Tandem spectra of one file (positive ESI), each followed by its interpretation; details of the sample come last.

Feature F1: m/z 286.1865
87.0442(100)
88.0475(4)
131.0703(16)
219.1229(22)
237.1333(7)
Likely formula C11H24O7 ([M+NH4]+, ion C11H28NO7+). (p = 0.71). tR 1.4 min.
Structure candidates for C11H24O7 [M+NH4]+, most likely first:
COC(O)COCCOCCOCCOCCO: 0.15
none of these: 0.85
Peak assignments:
m/z 237.1333 C10H21O6+
m/z 219.1229 C10H19O5+
m/z 131.0703 C6H11O3+
m/z 87.0442 C4H7O2+

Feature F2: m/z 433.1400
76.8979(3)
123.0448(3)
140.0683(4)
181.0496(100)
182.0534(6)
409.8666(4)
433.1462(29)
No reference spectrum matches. Formula candidates: C15H26N2NaO11+ (70% of fragment height). tR 1.4 min.

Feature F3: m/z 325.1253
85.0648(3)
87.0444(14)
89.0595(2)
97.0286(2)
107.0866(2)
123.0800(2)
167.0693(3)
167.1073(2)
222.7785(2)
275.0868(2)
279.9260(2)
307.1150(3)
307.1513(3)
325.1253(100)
Best ion formula, uncertain: C14H22NaO7+. A better scan would help confirm this. (p = 0.80). tR 1.4 min.
Structure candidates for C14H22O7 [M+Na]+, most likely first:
CCC(CC(O)C(O)C(O)C1CC=CC(=O)O1)OC(C)=O: 0.11
CC(=O)OC1C2OC(C)(C)OC2COC2OC(C)(C)OC21: 0.03
none of these: 0.86
Peak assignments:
m/z 325.1253 C14H22NaO7+ precursor
m/z 307.1150 C14H20NaO6+
m/z 167.1073 C10H15O2+
m/z 167.0693 C9H11O3+
m/z 107.0866 C8H11+
m/z 97.0286 C5H5O2+
m/z 89.0595 C4H9O2+
m/z 87.0444 C4H7O2+
m/z 85.0648 C5H9O+

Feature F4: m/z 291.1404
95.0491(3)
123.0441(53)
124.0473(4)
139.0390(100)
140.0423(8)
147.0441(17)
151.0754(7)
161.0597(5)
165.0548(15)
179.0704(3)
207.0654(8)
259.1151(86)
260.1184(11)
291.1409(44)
Best ion formula, uncertain: C11H24NaO7+. Another ion of the same compound would help confirm this. (p = 0.68). tR 1.4 min.
Peak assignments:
m/z 291.1409 C11H24NaO7+ precursor
m/z 259.1151 C10H20NaO6+
m/z 151.0754 C9H11O2+
m/z 139.0390 C7H7O3+
m/z 123.0441 C7H7O2+

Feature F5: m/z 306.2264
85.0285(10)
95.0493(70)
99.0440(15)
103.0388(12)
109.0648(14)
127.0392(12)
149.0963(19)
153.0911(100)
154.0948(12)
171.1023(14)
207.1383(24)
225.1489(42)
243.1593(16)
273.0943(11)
Best ion formula, uncertain: C15H32NO5+. (p = 0.69). tR 1.4 min.
Peak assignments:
m/z 243.1593 C13H23O4+
m/z 225.1489 C13H21O3+
m/z 207.1383 C13H19O2+
m/z 153.0911 C9H13O2+
m/z 149.0963 C10H13O+
m/z 127.0392 C6H7O3+
m/z 109.0648 C7H9O+
m/z 103.0388 C4H7O3+
m/z 99.0440 C5H7O2+
m/z 95.0493 C6H7O+
m/z 85.0285 C4H5O2+

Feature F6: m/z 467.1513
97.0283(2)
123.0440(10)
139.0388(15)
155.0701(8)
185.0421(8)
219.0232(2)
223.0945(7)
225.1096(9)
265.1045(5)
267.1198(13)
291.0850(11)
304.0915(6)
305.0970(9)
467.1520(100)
Best ion formula, uncertain: C20H28NaO11+. A better scan would help confirm this. (p = 0.77). tR 1.4 min.
Peak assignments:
m/z 467.1520 C20H28NaO11+ precursor
m/z 304.0915 C14H17NaO6+•
m/z 267.1198 C12H20NaO5+
m/z 265.1045 C12H18NaO5+
m/z 225.1096 C10H18NaO4+
m/z 223.0945 C10H16NaO4+
m/z 185.0421 C6H10NaO5+
m/z 155.0701 C8H11O3+
m/z 139.0388 C7H7O3+
m/z 123.0440 C7H7O2+
m/z 97.0283 C5H5O2+

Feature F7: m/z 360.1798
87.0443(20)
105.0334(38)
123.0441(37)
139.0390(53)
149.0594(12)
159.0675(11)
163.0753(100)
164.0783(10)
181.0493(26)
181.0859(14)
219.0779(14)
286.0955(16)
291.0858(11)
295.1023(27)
Best ion formula, uncertain: C20H26NO5+. (p = 0.84). tR 1.5 min.
Peak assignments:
m/z 181.0859 C10H13O3+
m/z 181.0493 C9H9O4+
m/z 163.0753 C10H11O2+
m/z 159.0675 C10H9NO+•
m/z 149.0594 C9H9O2+
m/z 139.0390 C7H7O3+
m/z 123.0441 C7H7O2+
m/z 105.0334 C7H5O+
m/z 87.0443 C4H7O2+

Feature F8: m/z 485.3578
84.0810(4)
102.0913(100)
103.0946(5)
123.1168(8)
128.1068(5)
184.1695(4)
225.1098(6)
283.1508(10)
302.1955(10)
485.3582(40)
[M+H]+ of C26H48N2O6, probably CC1(C)CC(OC(=O)CCC(=O)OC2CC(C)(C)N(CCO)C(C)(C)C2)CC(C)(C)N1CCO. (p = 0.71). tR 1.5 min.
Structure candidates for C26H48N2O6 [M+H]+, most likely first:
CC1(C)CC(OC(=O)CCC(=O)OC2CC(C)(C)N(CCO)C(C)(C)C2)CC(C)(C)N1CCO: 0.71
CCON1C(C)(C)CC(OC(=O)CCC(=O)OC2CC(C)(C)N(OCC)C(C)(C)C2)CC1(C)C: 0.04
none of these: 0.25
Peak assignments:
m/z 485.3582 C26H49N2O6+ precursor
m/z 302.1955 C15H28NO5+ (*OC(=O)CCC(=O)OC1CC(C)(C)N(CCO)C(C)(C)C1)
m/z 225.1098 C7H17N2O6+
m/z 128.1068 C7H14NO+
m/z 123.1168 C9H15+
m/z 102.0913 C5H12NO+

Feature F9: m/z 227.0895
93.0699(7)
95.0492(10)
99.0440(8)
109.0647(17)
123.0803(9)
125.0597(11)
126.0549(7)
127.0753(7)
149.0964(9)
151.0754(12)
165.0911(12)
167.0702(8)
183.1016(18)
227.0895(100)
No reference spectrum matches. No confident formula. Fragments with one fitting formula: 93.0699 C7H9+. tR 1.5 min.

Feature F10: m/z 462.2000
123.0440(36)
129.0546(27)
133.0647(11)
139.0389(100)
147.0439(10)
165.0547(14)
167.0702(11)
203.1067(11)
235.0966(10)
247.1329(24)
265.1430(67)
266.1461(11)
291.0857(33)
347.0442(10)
Best ion formula, uncertain: C20H32NO11+. A better scan would help confirm this. (p = 0.64). tR 1.5 min.
Peak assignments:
m/z 265.1430 C15H21O4+
m/z 247.1329 C15H19O3+
m/z 235.0966 C13H15O4+
m/z 203.1067 C13H15O2+
m/z 167.0702 C9H11O3+
m/z 165.0547 C9H9O3+
m/z 147.0439 C9H7O2+
m/z 139.0389 C7H7O3+
m/z 133.0647 C9H9O+
m/z 129.0546 C6H9O3+
m/z 123.0440 C7H7O2+

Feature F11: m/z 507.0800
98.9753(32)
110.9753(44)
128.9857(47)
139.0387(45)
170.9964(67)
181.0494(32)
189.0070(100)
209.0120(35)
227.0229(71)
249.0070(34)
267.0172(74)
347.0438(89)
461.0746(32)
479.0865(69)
Likely metal adduct ion. (p = 0.75). tR 1.5 min.

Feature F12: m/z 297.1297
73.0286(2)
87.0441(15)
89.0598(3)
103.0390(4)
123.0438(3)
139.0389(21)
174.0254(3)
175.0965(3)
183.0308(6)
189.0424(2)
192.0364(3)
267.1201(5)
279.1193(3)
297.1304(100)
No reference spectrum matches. No confident formula. Precursor loses H2O to 279.1193, CH2O to 267.1201. Fragments with one fitting formula: 103.0390 C4H7O3+, 89.0598 C4H9O2+, 87.0441 C4H7O2+, 73.0286 C3H5O2+. tR 1.5 min.

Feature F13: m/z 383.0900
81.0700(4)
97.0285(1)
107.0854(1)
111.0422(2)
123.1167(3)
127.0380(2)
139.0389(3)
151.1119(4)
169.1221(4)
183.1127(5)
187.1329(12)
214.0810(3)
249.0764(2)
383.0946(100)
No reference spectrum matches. Formula candidates: C16H19N2O7S+ (89% of fragment height). Fragments with one fitting formula: 123.1167 C9H15+, 107.0854 C8H11+, 81.0700 C6H9+. tR 1.5 min.

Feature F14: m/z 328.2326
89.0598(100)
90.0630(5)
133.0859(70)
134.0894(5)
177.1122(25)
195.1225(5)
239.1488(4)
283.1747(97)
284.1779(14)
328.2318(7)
Tentatively CCOCCOCCOCCOCCOCCOCCO (C14H30O7, [M+NH4]+). Class: Organooxygen compounds. (p = 0.63). tR 1.6 min.
Structure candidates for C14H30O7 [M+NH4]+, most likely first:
CCOCCOCCOCCOCCOCCOCCO: 0.63
none of these: 0.37
Peak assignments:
m/z 328.2318 C14H34NO7+ precursor
m/z 283.1747 C12H27O7+
m/z 239.1488 C10H23O6+
m/z 195.1225 C8H19O5+
m/z 177.1122 C8H17O4+
m/z 133.0859 C6H13O3+
m/z 89.0598 C4H9O2+

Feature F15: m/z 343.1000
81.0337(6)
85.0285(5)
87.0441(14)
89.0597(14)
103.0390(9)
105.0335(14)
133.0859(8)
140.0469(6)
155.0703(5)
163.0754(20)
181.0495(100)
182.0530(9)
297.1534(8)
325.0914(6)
Tentatively COc1cc(C(=O)OCC2OC(O)C(O)C(O)C2O)cc(OC)c1O or a related isomer (C15H20O10, [M+H-H2O]+). Class: Tannins. (p = 0.54). tR 1.6 min.
Structure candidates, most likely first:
COc1cc(C(=O)OCC2OC(O)C(O)C(O)C2O)cc(OC)c1O as [M+H-H2O]+: 0.54
Benzoic acid + 1O, 2MeO, O-Hex, COc1cc(C(=O)OC2OC(CO)C(O)C(O)C2O)cc(OC)c1O as [M+H-H2O]+: 0.09
COc1cc2cc(OC)c1OC1OC(COC2=O)C(O)C(O)C1O as [M+H]+: 0.03
none of these: 0.34
Peak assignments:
m/z 325.0914 C15H17O8+
m/z 181.0495 C9H9O4+
m/z 163.0754 C10H11O2+
m/z 155.0703 C8H11O3+
m/z 133.0859 C6H13O3+
m/z 105.0335 C7H5O+
m/z 103.0390 C4H7O3+
m/z 89.0597 C4H9O2+
m/z 87.0441 C4H7O2+
m/z 85.0285 C4H5O2+
m/z 81.0337 C5H5O+

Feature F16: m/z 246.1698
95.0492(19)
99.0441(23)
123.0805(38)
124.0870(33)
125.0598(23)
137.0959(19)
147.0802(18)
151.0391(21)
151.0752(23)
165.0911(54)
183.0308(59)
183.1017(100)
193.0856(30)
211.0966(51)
Likely formula C12H20O4 ([M+NH4]+, ion C12H24NO4+). (p = 0.78). tR 1.6 min.
Peak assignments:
m/z 183.1017 C10H15O3+
m/z 165.0911 C10H13O2+
m/z 151.0752 C9H11O2+
m/z 147.0802 C10H11O+
m/z 137.0959 C9H13O+
m/z 125.0598 C7H9O2+
m/z 99.0441 C5H7O2+
m/z 95.0492 C6H7O+

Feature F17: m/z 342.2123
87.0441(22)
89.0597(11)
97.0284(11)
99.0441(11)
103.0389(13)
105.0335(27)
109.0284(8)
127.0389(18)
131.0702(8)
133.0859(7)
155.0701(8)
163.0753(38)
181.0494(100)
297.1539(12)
Best ion formula, uncertain: C14H32NO8+. (p = 0.67). tR 1.6 min.
Peak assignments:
m/z 297.1539 C12H25O8+
m/z 181.0494 C9H9O4+
m/z 163.0753 C10H11O2+
m/z 155.0701 C8H11O3+
m/z 133.0859 C6H13O3+
m/z 131.0702 C6H11O3+
m/z 127.0389 C6H7O3+
m/z 109.0284 C6H5O2+
m/z 105.0335 C7H5O+
m/z 103.0389 C4H7O3+
m/z 99.0441 C5H7O2+
m/z 97.0284 C5H5O2+
m/z 89.0597 C4H9O2+
m/z 87.0441 C4H7O2+

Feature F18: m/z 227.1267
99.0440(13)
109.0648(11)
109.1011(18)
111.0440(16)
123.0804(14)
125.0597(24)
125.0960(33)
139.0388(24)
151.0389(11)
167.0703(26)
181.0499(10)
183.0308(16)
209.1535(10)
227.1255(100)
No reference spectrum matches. Formula candidates: C12H19O4+ (78% of fragment height). If right, neutral C12H18O4, [M+H]+. If C12H19O4+: assigned ions: 167.0703 C9H11O3+, 139.0388 C7H7O3+, 125.0597 C7H9O2+, 111.0440 C6H7O2+, 109.1011 C8H13+, 109.0648 C7H9O+, 99.0440 C5H7O2+. tR 1.6 min.

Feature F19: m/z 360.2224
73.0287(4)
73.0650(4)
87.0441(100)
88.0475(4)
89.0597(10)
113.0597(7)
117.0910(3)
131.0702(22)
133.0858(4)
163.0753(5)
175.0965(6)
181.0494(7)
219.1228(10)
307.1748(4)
Best ion formula, uncertain: C14H34NO9+. (p = 0.58). tR 1.6 min.
Peak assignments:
m/z 307.1748 C14H27O7+
m/z 181.0494 C9H9O4+
m/z 175.0965 C8H15O4+
m/z 163.0753 C10H11O2+
m/z 131.0702 C6H11O3+
m/z 113.0597 C6H9O2+
m/z 89.0597 C4H9O2+
m/z 87.0441 C4H7O2+

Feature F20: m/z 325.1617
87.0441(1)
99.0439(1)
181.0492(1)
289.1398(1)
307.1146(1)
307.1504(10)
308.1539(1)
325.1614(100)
Likely formula C15H26O6 ([M+Na]+, ion C15H26NaO6+). (p = 0.86). tR 1.6 min.
Peak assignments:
m/z 325.1614 C15H26NaO6+ precursor
m/z 307.1504 C15H24NaO5+
m/z 99.0439 C5H7O2+
m/z 87.0441 C4H7O2+

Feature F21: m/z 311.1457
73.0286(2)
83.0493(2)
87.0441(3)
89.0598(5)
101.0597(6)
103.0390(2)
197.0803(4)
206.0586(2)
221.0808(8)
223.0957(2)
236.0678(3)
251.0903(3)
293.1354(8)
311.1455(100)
Best ion formula, uncertain: C14H24NaO6+. A better scan would help confirm this. (p = 0.70). tR 1.6 min.
Peak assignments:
m/z 311.1455 C14H24NaO6+ precursor
m/z 293.1354 C14H22NaO5+
m/z 251.0903 C11H16NaO5+
m/z 197.0803 C10H13O4+
m/z 103.0390 C4H7O3+
m/z 101.0597 C5H9O2+
m/z 89.0598 C4H9O2+
m/z 87.0441 C4H7O2+
m/z 83.0493 C5H7O+
m/z 73.0286 C3H5O2+

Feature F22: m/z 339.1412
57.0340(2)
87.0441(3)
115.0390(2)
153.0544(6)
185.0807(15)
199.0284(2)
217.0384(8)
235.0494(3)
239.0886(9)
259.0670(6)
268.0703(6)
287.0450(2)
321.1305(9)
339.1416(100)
Likely formula C15H24O7 ([M+Na]+, ion C15H24NaO7+). (p = 0.81). tR 1.6 min.
Peak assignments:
m/z 339.1416 C15H24NaO7+ precursor
m/z 321.1305 C15H22NaO6+
m/z 239.0886 C10H16NaO5+
m/z 185.0807 C9H13O4+
m/z 153.0544 C8H9O3+
m/z 115.0390 C5H7O3+
m/z 87.0441 C4H7O2+
m/z 57.0340 C3H5O+

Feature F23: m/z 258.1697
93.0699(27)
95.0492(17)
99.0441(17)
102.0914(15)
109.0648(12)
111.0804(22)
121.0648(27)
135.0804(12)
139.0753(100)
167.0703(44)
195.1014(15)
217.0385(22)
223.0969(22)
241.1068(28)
Likely formula C13H20O4 ([M+NH4]+, ion C13H24NO4+). (p = 0.87). tR 1.6 min.
Peak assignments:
m/z 195.1014 C11H15O3+
m/z 139.0753 C8H11O2+
m/z 135.0804 C9H11O+
m/z 121.0648 C8H9O+
m/z 111.0804 C7H11O+
m/z 109.0648 C7H9O+
m/z 99.0441 C5H7O2+
m/z 95.0492 C6H7O+
m/z 93.0699 C7H9+

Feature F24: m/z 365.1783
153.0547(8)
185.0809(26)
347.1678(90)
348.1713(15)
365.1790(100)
Best ion formula, uncertain: C16H29O9+. Another ion of the same compound would help confirm this. (p = 0.59). tR 1.6 min.
Peak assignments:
m/z 365.1790 C16H29O9+ precursor
m/z 347.1678 C16H27O8+
m/z 185.0809 C9H13O4+
m/z 153.0547 C8H9O3+

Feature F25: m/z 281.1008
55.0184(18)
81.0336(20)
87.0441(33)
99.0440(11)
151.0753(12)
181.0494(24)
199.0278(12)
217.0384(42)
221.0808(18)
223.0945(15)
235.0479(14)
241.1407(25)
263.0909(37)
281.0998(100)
Best ion formula, uncertain: C14H17O6+. A better scan would help confirm this. (p = 0.73). tR 1.6 min.
Peak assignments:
m/z 281.0998 C14H17O6+ precursor
m/z 263.0909 C14H15O5+
m/z 221.0808 C12H13O4+
m/z 181.0494 C9H9O4+
m/z 151.0753 C9H11O2+
m/z 99.0440 C5H7O2+
m/z 87.0441 C4H7O2+
m/z 81.0336 C5H5O+
m/z 55.0184 C3H3O+

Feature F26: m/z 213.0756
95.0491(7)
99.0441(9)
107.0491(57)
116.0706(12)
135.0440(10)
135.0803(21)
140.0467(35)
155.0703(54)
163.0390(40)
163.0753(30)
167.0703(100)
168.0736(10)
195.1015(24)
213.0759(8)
Tentatively Danielone, COc1cc(C(=O)CO)cc(OC)c1O (C10H12O5, [M+H]+). (p = 0.67). tR 1.7 min.
Structure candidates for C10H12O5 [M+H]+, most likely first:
Danielone, COc1cc(C(=O)CO)cc(OC)c1O: 0.67
none of these: 0.33
Peak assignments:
m/z 213.0759 C10H13O5+ precursor
m/z 167.0703 C9H11O3+
m/z 163.0390 C9H7O3+
m/z 155.0703 C8H11O3+
m/z 140.0467 C7H8O3+•
m/z 135.0803 C9H11O+
m/z 135.0440 C8H7O2+
m/z 107.0491 C7H7O+
m/z 99.0441 C5H7O2+
m/z 95.0491 C6H7O+

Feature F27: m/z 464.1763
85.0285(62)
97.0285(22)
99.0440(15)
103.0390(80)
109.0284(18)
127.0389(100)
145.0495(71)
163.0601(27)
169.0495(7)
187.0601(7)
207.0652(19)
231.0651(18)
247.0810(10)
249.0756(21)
Tentatively COc1cc(OC2OC(COC(=O)CC(C)(O)CC(=O)O)C(O)C(O)C2O)ccc1O or a related isomer (C19H26O12, [M+NH4]+). (p = 0.51). tR 1.7 min.
Structure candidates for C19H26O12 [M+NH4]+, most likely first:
COc1cc(OC2OC(COC(=O)CC(C)(O)CC(=O)O)C(O)C(O)C2O)ccc1O: 0.28
none of these: 0.72
Peak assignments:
m/z 249.0756 C13H13O5+
m/z 247.0810 C10H15O7+
m/z 231.0651 C13H11O4+
m/z 207.0652 C11H11O4+
m/z 187.0601 C8H11O5+
m/z 169.0495 C8H9O4+
m/z 163.0601 C6H11O5+
m/z 145.0495 C6H9O4+
m/z 127.0389 C6H7O3+
m/z 109.0284 C6H5O2+
m/z 103.0390 C4H7O3+
m/z 99.0440 C5H7O2+
m/z 97.0285 C5H5O2+
m/z 85.0285 C4H5O2+

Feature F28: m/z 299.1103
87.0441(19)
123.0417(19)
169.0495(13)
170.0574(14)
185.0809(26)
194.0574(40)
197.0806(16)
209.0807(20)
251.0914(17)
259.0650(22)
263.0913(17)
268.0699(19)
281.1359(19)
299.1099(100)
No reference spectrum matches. No confident formula. Fragments with one fitting formula: 87.0441 C4H7O2+. tR 1.7 min.

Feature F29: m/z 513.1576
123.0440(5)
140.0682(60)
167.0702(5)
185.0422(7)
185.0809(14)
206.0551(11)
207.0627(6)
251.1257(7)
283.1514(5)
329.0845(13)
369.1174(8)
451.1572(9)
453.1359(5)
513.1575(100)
Likely formula C21H30O13 ([M+Na]+, ion C21H30NaO13+). (p = 0.98). tR 1.7 min.
Structure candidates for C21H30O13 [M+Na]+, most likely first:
COc1cc(CO)cc(OC)c1OC1OC(COC(=O)CC(C)(O)CC(=O)O)C(O)C(O)C1O (in silico): 0.06
COc1cc(OC2OC(COC(=O)CC(C)(O)CC(=O)O)C(O)C(O)C2O)cc(OC)c1OC (in silico): 0.04
none of these: 0.90
Peak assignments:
m/z 513.1575 C21H30NaO13+ precursor
m/z 453.1359 C19H26NaO11+
m/z 451.1572 C20H28NaO10+
m/z 283.1514 C13H24NaO5+
m/z 251.1257 C12H20NaO4+
m/z 207.0627 C9H12NaO4+
m/z 206.0551 C9H11NaO4+•
m/z 185.0809 C9H13O4+
m/z 185.0422 C6H10NaO5+
m/z 167.0702 C9H11O3+
m/z 123.0440 C7H7O2+

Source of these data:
Species: Homo sapiens
Acquired on: Q Exactive
This injection: extract: ethanol-water (9:1); method: C18 reverse phase, positive ESI, Q Exactive; material: arm skin swab; time: day 6
Keywords: SEED, untargeted metabolomics, fecal
MassIVE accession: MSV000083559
